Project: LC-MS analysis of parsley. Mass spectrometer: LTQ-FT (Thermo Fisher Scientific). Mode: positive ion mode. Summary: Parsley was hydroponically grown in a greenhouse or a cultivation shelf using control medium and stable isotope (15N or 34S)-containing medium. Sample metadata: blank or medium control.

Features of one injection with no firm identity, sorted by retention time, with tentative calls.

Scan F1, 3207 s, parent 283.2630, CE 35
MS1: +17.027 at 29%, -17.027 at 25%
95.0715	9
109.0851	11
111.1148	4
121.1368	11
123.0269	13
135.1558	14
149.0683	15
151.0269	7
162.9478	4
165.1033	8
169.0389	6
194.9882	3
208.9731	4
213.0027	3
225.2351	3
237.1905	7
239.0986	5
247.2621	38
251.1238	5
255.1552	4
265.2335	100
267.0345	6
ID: Best ion formula, uncertain: C18H35O2+. Some main peaks are unassigned, so the spectrum may be mixed.

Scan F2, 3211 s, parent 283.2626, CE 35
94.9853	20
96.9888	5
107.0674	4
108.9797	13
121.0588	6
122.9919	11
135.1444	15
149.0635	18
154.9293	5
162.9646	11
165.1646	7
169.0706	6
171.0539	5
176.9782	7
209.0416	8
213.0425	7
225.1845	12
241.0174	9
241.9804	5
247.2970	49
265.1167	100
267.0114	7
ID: Best ion formula, uncertain: C18H35O2+. Some main peaks are unassigned, so the spectrum may be mixed.

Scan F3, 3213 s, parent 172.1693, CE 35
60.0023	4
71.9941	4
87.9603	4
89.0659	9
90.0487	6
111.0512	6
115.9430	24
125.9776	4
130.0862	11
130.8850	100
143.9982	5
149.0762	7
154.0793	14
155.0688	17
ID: Best ion formula, uncertain: C10H22NO+. Some main peaks are unassigned, so the spectrum may be mixed.

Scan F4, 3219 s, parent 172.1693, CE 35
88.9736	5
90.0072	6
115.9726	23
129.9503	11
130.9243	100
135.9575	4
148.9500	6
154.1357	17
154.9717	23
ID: Best ion formula, uncertain: C10H22NO+. Some main peaks are unassigned, so the spectrum may be mixed.

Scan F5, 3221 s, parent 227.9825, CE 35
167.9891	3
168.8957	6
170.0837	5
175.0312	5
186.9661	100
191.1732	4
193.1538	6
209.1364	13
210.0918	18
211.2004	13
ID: Likely inorganic or metal-containing ion. A better scan would help confirm this.

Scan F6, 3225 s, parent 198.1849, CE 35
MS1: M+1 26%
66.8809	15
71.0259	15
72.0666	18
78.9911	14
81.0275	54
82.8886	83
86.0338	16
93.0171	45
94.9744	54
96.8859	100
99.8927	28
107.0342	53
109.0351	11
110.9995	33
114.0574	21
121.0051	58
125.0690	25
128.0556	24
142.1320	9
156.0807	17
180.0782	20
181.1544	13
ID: Best ion formula, uncertain: C12H24NO+. Some main peaks are unassigned, so the spectrum may be mixed.

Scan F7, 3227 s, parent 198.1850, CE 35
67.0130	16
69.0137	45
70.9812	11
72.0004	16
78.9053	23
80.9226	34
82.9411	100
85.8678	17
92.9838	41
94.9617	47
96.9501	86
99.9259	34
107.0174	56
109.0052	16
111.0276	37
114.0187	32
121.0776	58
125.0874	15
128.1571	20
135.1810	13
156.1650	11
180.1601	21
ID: Best ion formula, uncertain: C12H24NO+. Some main peaks are unassigned, so the spectrum may be mixed.

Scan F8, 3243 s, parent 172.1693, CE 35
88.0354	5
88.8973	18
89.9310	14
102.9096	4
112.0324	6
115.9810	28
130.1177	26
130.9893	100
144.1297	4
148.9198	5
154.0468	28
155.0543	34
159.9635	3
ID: Best ion formula, uncertain: C10H22NO+. Some main peaks are unassigned, so the spectrum may be mixed. The spectrum may be mixed.
